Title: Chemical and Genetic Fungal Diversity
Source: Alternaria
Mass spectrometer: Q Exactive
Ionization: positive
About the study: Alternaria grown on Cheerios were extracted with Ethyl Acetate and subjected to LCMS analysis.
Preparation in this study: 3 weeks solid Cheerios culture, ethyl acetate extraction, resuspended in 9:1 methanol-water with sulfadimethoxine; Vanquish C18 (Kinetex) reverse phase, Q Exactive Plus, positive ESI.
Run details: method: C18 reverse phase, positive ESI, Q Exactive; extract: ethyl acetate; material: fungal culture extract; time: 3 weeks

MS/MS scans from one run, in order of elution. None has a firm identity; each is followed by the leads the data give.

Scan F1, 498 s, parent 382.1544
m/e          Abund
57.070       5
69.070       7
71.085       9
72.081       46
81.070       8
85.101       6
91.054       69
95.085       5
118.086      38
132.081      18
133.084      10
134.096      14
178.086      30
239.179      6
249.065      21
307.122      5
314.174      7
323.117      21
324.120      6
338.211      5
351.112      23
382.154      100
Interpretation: Likely Benzomalvin-A, CN1C(=O)c2ccccc2-n2c(nc3ccccc3c2=O)C1Cc1ccccc1 (C24H19N3O2, [M+H]+).
Candidates for C24H19N3O2 [M+H]+, with the chance of each: Benzomalvin-A, CN1C(=O)c2ccccc2-n2c(nc3ccccc3c2=O)C1Cc1ccccc1 (71%); none of these (29%)
Fragment ions: 57.070 = C4H9+; 69.070 = C5H9+; 72.081 = C4H10N+; 81.070 = C6H9+; 91.054 = C7H7+ benzyl/tropylium; 95.085 = C7H11+; 132.081 = C9H10N+; 134.096 = C9H12N+; 178.086 = C10H12NO2+; 249.065 = C15H9N2O2+; 307.122 = C22H15N2+ (loss of C2H5NO2); 323.117 = C22H15N2O+ (loss of C2H5NO); 351.112 = C23H15N2O2+ (loss of CH5N); 382.154 = C24H20N3O2+ precursor

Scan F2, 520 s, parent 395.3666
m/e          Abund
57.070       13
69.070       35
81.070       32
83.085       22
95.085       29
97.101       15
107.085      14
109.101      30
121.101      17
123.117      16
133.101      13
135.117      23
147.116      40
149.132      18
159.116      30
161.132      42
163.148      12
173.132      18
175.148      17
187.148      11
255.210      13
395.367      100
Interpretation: C29H47+; most likely C29H50O2 as [M+H-2H2O]+. No structure assigned. Class: Steroids and steroid derivatives.
Fragment ions: 57.070 = C4H9+; 69.070 = C5H9+; 81.070 = C6H9+; 83.085 = C6H11+; 95.085 = C7H11+; 97.101 = C7H13+; 107.085 = C8H11+; 109.101 = C8H13+; 123.117 = C9H15+; 133.101 = C10H13+; 135.117 = C10H15+; 147.116 = C11H15+; 149.132 = C11H17+; 159.116 = C12H15+; 161.132 = C12H17+; 163.148 = C12H19+; 173.132 = C13H17+; 175.148 = C13H19+; 187.148 = C14H19+; 255.210 = C19H27+; 395.367 = C29H47+ precursor

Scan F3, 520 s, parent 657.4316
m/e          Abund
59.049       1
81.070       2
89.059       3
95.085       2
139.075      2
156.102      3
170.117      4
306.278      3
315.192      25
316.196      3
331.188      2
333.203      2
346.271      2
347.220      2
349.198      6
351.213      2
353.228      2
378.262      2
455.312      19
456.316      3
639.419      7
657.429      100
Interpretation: By mass alone: 170.117 C9H16NO2+, 156.102 C8H14NO2+, 139.075 C8H11O2+, 95.085 C7H11+, 89.059 C4H9O2+, 81.070 C6H9+, 59.049 C3H7O+. No confident formula. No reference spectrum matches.
